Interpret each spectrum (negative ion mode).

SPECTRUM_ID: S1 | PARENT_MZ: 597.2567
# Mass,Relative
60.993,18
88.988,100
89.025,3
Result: Formula candidates: C29H41O13-, score 0.33. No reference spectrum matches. Energy setting: 27.5.

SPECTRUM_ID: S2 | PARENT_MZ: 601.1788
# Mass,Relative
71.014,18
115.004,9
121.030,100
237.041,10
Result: Small ions: 115.004 C4H3O4-, 71.014 C3H3O2-. Formula candidates: C26H33O16-, score 0.49. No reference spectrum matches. Energy setting: 27.5.

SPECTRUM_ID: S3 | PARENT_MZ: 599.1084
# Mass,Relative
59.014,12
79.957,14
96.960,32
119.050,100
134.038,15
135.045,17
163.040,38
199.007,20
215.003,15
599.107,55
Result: Small ions: 59.014 C2H3O2-. Formula candidates: C25H27O15S-, score 0.08. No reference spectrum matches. Energy setting: 27.5.

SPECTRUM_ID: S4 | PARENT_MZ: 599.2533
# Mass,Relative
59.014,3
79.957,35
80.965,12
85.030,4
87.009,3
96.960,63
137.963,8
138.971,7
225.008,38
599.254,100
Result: Formula candidates: C29H43O11S-, score 0.73. If right, neutral C29H44O11S, [M-H]-. Under C29H43O11S-: fragments: 225.008 C6H9O7S-, 138.971 C2H3O5S-, 96.960 HO4S-, 87.009 C3H3O3-, 85.030 C4H5O2-, 80.965 HO3S-, 59.014 C2H3O2-. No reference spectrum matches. Energy setting: 27.5.

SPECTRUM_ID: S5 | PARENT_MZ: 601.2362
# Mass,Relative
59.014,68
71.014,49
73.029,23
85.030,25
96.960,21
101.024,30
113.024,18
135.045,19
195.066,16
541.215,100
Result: Precursor loses C2H4O2 to 541.215. Formula candidates: C25H37N4O13-, score 0.53. If right, neutral C25H38N4O13, [M-H]-. Under C25H37N4O13-: fragment formulas: 541.215 C23H33N4O11-, 195.066 C10H11O4-, 135.045 C8H7O2-, 113.024 C5H5O3-, 101.024 C4H5O3-, 85.030 C4H5O2-, 73.029 C3H5O2-, 71.014 C3H3O2-, 59.014 C2H3O2-. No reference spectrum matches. Energy setting: 27.5.

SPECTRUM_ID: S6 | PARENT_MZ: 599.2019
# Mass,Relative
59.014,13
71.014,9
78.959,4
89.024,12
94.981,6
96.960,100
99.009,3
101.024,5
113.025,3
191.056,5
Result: Small ions: 89.024 C3H5O3-, 71.014 C3H3O2-, 59.014 C2H3O2-. No formula scored well. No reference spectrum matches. Energy setting: 27.5.

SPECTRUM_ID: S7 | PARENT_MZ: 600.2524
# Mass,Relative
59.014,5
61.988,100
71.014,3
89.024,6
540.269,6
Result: Small ions: 89.024 C3H5O3-. Formula candidates: C35H39NO6P-, score 0.16. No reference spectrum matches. Energy setting: 27.5.

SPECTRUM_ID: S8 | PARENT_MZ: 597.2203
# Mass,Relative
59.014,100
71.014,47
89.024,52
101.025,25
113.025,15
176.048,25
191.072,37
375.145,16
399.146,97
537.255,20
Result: Small ions: 113.025 C5H5O3-, 101.025 C4H5O3-, 89.024 C3H5O3-, 71.014 C3H3O2-, 59.014 C2H3O2-. Formula candidates: C29H33N4O10-, score 0.15. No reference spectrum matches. Energy setting: 27.5.

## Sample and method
Organism listed for the study: Crataegus pinnatifida
Mass spectrometer: Q Exactive
Dataset: Reference metabolome of Crataegus pinnatifida, several tissues, redundant spectra removed
